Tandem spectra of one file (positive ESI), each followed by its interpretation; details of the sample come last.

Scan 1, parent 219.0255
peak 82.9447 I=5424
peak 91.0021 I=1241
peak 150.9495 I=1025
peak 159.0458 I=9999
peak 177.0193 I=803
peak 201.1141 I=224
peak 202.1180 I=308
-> Likely inorganic or metal-containing ion. A better scan would help confirm this. tR 1.8 min.

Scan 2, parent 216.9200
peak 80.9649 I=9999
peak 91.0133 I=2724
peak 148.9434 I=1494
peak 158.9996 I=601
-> Likely inorganic or metal-containing ion. tR 1.9 min.

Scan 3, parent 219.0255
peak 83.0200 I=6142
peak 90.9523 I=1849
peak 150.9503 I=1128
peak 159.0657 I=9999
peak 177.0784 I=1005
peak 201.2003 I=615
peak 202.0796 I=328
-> Likely inorganic or metal-containing ion. A better scan would help confirm this. tR 1.9 min.

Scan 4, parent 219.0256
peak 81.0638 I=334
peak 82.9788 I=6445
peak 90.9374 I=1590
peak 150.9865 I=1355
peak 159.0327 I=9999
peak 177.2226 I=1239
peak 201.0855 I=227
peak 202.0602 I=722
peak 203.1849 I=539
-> Likely inorganic or metal-containing ion. A better scan would help confirm this. tR 1.9 min.

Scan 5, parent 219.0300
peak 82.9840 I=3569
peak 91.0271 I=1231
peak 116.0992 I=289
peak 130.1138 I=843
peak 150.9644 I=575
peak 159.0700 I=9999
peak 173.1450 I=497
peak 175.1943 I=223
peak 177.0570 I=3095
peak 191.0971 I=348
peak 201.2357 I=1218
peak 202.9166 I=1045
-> Likely inorganic or metal-containing ion. A better scan would help confirm this. tR 1.9 min.

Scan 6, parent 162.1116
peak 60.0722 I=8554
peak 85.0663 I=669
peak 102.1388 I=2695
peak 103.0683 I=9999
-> Tentative composition C7H16NO3+. A better scan would help confirm this. Much of the strong signal is not assigned to this ion. tR 1.9 min.

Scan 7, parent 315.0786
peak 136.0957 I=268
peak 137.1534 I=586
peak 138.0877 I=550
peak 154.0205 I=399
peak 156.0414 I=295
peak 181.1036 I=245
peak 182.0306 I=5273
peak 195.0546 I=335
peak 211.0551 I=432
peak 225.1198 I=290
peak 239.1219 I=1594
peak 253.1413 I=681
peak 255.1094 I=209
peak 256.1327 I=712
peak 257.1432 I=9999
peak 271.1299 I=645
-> Tentative composition C10H16N2NaO8+. A better scan would help confirm this. Much of the strong signal is not assigned to this ion. tR 1.9 min.

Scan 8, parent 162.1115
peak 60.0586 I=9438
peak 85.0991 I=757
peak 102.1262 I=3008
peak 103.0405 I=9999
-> Tentative composition C7H16NO3+. A better scan would help confirm this. tR 1.9 min.
Peaks:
- m/z 103.0405 C4H7O3+ loss of C3H9N

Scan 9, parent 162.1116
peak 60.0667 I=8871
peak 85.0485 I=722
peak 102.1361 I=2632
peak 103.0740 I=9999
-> The ion is C7H16NO3+. A better scan would help confirm this. Much of the strong signal is not assigned to this ion. tR 1.9 min.

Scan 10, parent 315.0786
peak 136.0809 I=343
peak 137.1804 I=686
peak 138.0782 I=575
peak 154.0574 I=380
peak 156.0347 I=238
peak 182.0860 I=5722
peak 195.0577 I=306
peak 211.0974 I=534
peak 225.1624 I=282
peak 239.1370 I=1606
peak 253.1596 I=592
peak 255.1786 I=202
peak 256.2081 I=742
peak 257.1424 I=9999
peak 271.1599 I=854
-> Tentative composition C10H16N2NaO8+. A better scan would help confirm this. Much of the strong signal is not assigned to this ion. tR 1.9 min.

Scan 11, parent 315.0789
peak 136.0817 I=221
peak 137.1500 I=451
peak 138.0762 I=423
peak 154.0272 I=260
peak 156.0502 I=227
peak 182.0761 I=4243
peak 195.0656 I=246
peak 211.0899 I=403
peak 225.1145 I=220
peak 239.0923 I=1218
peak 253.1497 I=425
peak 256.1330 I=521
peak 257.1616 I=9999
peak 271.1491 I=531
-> The ion is C10H16N2NaO8+. A better scan would help confirm this. Much of the strong signal is not assigned to this ion. tR 2.0 min.

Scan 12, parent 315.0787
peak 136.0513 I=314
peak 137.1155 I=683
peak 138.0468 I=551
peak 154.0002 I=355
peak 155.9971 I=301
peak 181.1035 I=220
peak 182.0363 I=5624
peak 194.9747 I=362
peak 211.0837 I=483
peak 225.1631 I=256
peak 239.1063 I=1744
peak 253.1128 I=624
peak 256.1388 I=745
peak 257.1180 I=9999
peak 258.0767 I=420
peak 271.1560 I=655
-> Tentative composition C10H16N2NaO8+. A better scan would help confirm this. Much of the strong signal is not assigned to this ion. tR 2.0 min.

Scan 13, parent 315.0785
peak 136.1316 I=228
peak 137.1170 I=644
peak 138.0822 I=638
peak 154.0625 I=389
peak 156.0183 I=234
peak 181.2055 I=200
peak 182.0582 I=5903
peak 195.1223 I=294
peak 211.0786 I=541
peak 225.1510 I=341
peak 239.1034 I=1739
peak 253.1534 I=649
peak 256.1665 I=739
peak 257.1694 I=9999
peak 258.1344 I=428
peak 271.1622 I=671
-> The ion is C10H16N2NaO8+. A better scan would help confirm this. Much of the strong signal is not assigned to this ion. tR 2.0 min.

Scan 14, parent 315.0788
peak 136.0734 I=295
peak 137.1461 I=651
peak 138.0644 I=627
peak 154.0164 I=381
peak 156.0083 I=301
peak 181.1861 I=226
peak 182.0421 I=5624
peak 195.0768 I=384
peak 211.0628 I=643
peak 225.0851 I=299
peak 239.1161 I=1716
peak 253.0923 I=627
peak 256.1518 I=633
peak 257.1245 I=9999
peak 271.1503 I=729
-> Tentative composition C10H16N2NaO8+. A better scan would help confirm this. Much of the strong signal is not assigned to this ion. tR 2.0 min.

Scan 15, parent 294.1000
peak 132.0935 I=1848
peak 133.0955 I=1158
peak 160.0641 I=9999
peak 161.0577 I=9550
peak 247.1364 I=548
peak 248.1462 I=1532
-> Tentative composition C10H17N2O8+. What was isolated is the M+1 isotope of that ion. tR 2.0 min.

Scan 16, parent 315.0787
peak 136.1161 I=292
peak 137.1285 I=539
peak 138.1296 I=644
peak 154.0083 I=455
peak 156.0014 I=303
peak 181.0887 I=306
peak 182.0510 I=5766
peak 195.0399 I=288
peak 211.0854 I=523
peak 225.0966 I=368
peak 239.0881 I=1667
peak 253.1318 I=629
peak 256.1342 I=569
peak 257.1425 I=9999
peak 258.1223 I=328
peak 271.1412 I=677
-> The ion is C10H16N2NaO8+. A better scan would help confirm this. Much of the strong signal is not assigned to this ion. tR 2.0 min.

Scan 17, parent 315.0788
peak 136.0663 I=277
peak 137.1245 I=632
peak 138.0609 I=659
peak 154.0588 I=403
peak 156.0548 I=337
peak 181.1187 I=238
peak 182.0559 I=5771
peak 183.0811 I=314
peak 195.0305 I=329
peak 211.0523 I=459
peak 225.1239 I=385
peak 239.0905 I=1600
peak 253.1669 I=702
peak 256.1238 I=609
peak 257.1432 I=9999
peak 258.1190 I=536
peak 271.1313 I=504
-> Tentative composition C10H16N2NaO8+. A better scan would help confirm this. Much of the strong signal is not assigned to this ion. tR 2.0 min.

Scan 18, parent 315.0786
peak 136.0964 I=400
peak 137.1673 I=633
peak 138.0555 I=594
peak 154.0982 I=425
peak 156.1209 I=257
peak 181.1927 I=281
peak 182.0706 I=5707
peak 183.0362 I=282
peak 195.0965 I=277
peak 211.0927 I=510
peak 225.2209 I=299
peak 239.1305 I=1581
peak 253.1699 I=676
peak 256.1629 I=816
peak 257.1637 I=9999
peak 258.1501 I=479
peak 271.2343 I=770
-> Tentative composition C10H16N2NaO8+. A better scan would help confirm this. Much of the strong signal is not assigned to this ion. tR 2.0 min.

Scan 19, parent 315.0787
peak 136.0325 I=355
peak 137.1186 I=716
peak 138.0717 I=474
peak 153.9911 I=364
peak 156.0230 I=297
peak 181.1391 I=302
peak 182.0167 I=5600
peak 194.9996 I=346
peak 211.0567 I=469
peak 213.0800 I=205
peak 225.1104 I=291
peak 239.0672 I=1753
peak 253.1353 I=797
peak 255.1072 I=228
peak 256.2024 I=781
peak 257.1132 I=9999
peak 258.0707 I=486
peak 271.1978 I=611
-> Tentative composition C10H16N2NaO8+. A better scan would help confirm this. Much of the strong signal is not assigned to this ion. tR 2.1 min.

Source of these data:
Sample origin: Homo sapiens
Mass spectrometer: LTQ Orbitrap Velos (Thermo Scientific)
Sample: material: maternal plasma
Dataset: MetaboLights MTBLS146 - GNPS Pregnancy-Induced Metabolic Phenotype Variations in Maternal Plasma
Tags: Homo sapiens
